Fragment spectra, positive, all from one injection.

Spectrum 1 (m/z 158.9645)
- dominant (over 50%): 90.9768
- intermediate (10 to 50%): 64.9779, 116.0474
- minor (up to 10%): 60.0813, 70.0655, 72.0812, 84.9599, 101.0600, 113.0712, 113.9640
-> Likely inorganic or metal-containing ion. This scan alone may not settle the call. Confidence 0.78. It comes off at 0.3 min.

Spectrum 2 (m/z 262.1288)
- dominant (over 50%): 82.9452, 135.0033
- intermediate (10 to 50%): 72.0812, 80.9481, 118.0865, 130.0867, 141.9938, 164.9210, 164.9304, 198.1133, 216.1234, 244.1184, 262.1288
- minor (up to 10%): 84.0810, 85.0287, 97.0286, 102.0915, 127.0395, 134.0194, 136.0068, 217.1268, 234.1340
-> Ion formula probably C11H20NO6+. Much of the strong signal is not assigned to this ion. It comes off at 0.3 min.

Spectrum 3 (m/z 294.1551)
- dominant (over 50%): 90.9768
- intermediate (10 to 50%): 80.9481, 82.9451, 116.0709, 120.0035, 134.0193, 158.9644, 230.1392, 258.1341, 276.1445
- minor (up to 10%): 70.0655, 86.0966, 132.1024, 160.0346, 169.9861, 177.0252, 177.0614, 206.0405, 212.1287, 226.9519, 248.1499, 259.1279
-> Likely formula C12H23NO7 ([M+H]+, ion C12H24NO7+). Much of the strong signal is not assigned to this ion. It comes off at 0.3 min.

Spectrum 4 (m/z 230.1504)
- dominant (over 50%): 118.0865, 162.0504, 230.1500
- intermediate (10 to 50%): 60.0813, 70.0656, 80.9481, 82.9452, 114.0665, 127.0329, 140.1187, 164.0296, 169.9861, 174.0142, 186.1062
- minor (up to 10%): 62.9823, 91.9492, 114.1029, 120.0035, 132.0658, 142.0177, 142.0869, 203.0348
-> Ion formula probably C10H20N3O3+. This ion alone may not settle the call. It comes off at 0.3 min.

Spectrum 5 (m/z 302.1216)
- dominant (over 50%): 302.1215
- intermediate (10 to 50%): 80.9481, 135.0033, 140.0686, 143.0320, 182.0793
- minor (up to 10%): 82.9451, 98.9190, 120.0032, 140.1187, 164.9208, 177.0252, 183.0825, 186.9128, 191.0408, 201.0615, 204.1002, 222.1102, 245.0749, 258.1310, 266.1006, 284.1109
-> [M+Na]+ of C11H21NO7; probably CC(C)C(NC(C=O)C(O)C(O)C(O)CO)C(=O)O or a near isomer. Confidence 0.84. It comes off at 0.3 min.
Possible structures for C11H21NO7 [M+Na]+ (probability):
  39% CC(C)C(NC(C=O)C(O)C(O)C(O)CO)C(=O)O
  3% CC(C)C(NC1OC(CO)C(O)C(O)C1O)C(=O)O
  58% something else
Fragment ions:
  m/z 302.1215 C11H21NNaO7+ (precursor)
  m/z 284.1109 C11H19NNaO6+ (H2O lost)
  m/z 258.1310 C10H21NNaO5+ (CO2 lost)
  m/z 222.1102 C10H17NNaO3+ (CH4O4 lost)
  m/z 182.0793 C7H13NNaO3+
  m/z 143.0320 C4H8NaO4+
  m/z 140.0686 C5H11NNaO2+

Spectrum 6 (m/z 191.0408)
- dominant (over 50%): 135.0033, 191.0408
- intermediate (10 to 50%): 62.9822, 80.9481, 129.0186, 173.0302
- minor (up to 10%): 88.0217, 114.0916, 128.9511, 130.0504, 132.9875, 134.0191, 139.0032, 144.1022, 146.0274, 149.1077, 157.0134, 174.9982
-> Losses from the precursor: H2O to 173.0302. It comes off at 0.3 min.

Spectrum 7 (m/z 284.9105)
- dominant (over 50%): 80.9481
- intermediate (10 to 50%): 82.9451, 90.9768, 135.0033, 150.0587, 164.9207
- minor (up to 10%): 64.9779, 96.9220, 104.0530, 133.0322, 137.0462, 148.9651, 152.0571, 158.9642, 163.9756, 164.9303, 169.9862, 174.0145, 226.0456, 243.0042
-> Likely salt cluster ion: C3H3O6ClNa5+. This scan alone may not settle the call. Confidence 0.90. It comes off at 0.3 min.

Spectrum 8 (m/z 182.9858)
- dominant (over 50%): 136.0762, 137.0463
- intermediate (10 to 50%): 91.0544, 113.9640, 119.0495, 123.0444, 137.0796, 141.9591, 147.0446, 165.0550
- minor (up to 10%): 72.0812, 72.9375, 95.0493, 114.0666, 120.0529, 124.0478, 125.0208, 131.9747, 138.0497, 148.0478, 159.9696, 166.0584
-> Likely iron adduct ion: FeC5H7N2O2+. This scan alone may not settle the call. Confidence 0.76. It comes off at 0.3 min.

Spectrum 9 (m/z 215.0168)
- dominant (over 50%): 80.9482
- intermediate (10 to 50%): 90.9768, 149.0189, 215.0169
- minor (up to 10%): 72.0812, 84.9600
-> Likely inorganic or metal-containing ion. Confidence 0.80. It comes off at 0.4 min.

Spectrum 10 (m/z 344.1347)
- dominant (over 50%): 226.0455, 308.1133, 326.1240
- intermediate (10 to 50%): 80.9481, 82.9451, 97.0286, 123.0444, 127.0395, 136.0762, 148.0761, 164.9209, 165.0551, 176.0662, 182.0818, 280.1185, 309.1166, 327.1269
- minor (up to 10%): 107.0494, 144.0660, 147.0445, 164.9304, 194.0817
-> [M+H]+ of C15H21NO8; probably N-Fructosyl tyrosine, O=C(O)C(Cc1ccc(O)cc1)NCC1(O)OC(CO)C(O)C1O or a near isomer. Confidence 0.85. It comes off at 0.4 min.
Possible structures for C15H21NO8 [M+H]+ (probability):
  25% N-Fructosyl tyrosine, O=C(O)C(Cc1ccc(O)cc1)NCC1(O)OC(CO)C(O)C1O
  17% N-(1-deoxy-fructopyranos-1-yl)-tyrosine betaine, O=C(O)C(Cc1ccc(O)cc1)NCC1(O)OCC(O)C(O)C1O
  3% O=C(O)C(Cc1ccc(O)cc1)NCC(=O)C(O)C(O)C(O)CO
  55% something else
Fragment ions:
  m/z 326.1240 C15H20NO7+ (H2O lost)
  m/z 308.1133 C15H18NO6+ (2 H2O lost)
  m/z 280.1185 C14H18NO5+ (CH2O2 + H2O lost)
  m/z 194.0817 C10H12NO3+
  m/z 182.0818 C9H12NO3+
  m/z 165.0551 C9H9O3+
  m/z 148.0761 C9H10NO+
  m/z 147.0445 C9H7O2+
  m/z 144.0660 C6H10NO3+
  m/z 136.0762 C8H10NO+
  m/z 127.0395 C6H7O3+
  m/z 123.0444 C7H7O2+
  m/z 107.0494 C7H7O+
  m/z 97.0286 C5H5O2+

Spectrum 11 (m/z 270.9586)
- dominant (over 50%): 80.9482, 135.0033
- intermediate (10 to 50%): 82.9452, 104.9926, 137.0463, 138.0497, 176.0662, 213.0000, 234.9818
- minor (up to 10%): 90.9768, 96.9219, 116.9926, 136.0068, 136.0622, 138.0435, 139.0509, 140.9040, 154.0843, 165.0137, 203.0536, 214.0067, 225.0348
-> Losses from the precursor: HCl to 234.9818. It comes off at 0.4 min.

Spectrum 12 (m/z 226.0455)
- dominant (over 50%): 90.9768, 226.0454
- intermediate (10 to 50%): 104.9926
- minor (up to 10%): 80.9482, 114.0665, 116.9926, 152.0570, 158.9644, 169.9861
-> Likely inorganic or metal-containing ion. Confidence 0.80. It comes off at 0.4 min.

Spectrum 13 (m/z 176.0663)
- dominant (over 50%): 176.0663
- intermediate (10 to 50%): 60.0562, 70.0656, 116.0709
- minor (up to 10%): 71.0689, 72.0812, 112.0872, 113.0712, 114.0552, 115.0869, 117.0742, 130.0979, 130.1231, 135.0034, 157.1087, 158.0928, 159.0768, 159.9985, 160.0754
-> Ion formula probably C5H10N3O4+. Possibly formed in the source. Confidence 0.64. It comes off at 0.4 min.
Fragment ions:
  m/z 176.0663 C5H10N3O4+ (precursor)
  m/z 72.0812 C4H10N+
  m/z 70.0656 C4H8N+

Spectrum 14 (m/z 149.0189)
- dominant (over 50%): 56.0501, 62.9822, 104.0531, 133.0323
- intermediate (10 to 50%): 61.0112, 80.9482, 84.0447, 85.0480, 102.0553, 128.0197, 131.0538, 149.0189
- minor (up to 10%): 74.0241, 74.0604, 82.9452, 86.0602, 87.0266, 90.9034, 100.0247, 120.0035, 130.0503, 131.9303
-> By mass alone: 74.0241 C2H4NO2+. It comes off at 0.4 min.

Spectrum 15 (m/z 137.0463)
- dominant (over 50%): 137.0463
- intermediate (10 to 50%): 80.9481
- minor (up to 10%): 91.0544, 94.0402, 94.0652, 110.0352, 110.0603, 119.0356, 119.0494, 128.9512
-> The ion is C5H5N4O+. Possibly formed in the source. It comes off at 0.4 min.

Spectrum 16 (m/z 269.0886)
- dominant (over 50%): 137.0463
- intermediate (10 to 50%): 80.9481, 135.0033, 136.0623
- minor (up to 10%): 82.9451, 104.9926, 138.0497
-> [M+H]+ of C10H12N4O5, probably Inosine, O=c1nc[nH]c2c1ncn2C1OC(CO)C(O)C1O. Confidence 0.88. It comes off at 0.4 min.
Possible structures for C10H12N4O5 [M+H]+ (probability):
  88% Inosine, O=c1nc[nH]c2c1ncn2C1OC(CO)C(O)C1O
  12% something else
Fragment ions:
  m/z 137.0463 C5H5N4O+
  m/z 135.0033 C2H3N2O5+

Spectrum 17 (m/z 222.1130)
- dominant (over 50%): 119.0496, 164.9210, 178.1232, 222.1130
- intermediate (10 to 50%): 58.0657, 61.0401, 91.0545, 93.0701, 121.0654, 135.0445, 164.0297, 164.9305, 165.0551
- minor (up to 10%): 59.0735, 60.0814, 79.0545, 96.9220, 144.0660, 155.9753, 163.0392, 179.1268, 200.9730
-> The ion is C12H16NO3+. Confidence 1.00. It comes off at 0.4 min.
Fragment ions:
  m/z 222.1130 C12H16NO3+ (precursor)
  m/z 178.1232 C11H16NO+ (CO2 lost)
  m/z 165.0551 C9H9O3+ (C3H7N lost)
  m/z 163.0392 C9H7O3+ (C3H9N lost)
  m/z 144.0660 C6H10NO3+ (C6H6 lost)
  m/z 135.0445 C8H7O2+ (C4H9NO lost)
  m/z 121.0654 C8H9O+
  m/z 119.0496 C8H7O+
  m/z 93.0701 C7H9+
  m/z 91.0545 C7H7+
  m/z 79.0545 C6H7+
  m/z 60.0814 C3H10N+
  m/z 58.0657 C3H8N+

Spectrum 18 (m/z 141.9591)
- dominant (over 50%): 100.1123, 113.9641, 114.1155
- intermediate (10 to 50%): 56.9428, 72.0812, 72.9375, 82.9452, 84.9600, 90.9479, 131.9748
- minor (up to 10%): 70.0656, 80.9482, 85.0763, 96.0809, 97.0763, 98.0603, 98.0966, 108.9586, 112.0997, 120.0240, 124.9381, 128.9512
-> Likely inorganic or metal-containing ion. Confidence 0.80. It comes off at 0.4 min.

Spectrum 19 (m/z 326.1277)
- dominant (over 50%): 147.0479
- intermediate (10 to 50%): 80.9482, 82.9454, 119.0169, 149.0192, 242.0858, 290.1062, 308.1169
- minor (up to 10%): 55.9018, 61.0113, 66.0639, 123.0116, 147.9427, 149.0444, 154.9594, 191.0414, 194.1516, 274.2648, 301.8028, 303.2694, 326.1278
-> Likely formula C12H23NO7S ([M+H]+, ion C12H24NO7S+). Confidence 0.78. It comes off at 0.4 min.
Fragment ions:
  m/z 326.1278 C12H24NO7S+ (precursor)
  m/z 308.1169 C12H22NO6S+ (H2O lost)
  m/z 290.1062 C12H20NO5S+ (2 H2O lost)
  m/z 242.0858 C11H16NO3S+ (CH8O4 lost)
  m/z 149.0444 C5H9O5+
  m/z 147.0479 C6H11O2S+
  m/z 123.0116 C3H7O3S+
  m/z 119.0169 C4H7O2S+
  m/z 61.0113 C2H5S+

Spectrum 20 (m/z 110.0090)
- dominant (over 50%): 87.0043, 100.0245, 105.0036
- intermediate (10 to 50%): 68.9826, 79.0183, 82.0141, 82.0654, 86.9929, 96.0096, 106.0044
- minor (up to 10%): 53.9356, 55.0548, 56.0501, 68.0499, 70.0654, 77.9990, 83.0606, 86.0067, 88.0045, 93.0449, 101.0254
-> Likely magnesium adduct ion: MgC3H4NO2+. Confidence 0.96. It comes off at 0.4 min.

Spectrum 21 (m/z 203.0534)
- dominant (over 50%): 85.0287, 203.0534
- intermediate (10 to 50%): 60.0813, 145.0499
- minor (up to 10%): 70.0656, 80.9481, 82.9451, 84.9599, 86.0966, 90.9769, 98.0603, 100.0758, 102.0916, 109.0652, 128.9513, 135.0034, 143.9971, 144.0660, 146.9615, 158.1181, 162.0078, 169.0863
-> Ion formula probably C6H12NaO6+. Confidence 0.52. It comes off at 0.4 min.
Fragment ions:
  m/z 203.0534 C6H12NaO6+ (precursor)
  m/z 145.0499 C6H9O4+ (H3NaO2 lost)
  m/z 85.0287 C4H5O2+

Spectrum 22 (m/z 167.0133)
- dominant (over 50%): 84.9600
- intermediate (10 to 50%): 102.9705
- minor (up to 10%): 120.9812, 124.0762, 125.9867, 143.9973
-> Likely inorganic or metal-containing ion. Confidence 0.80. It comes off at 0.5 min.

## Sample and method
Organism: Homo sapiens
Acquired on: Q Exactive
Material: serum
Title: U19 T1000 Serum Untargeted Metabolomics
Keywords: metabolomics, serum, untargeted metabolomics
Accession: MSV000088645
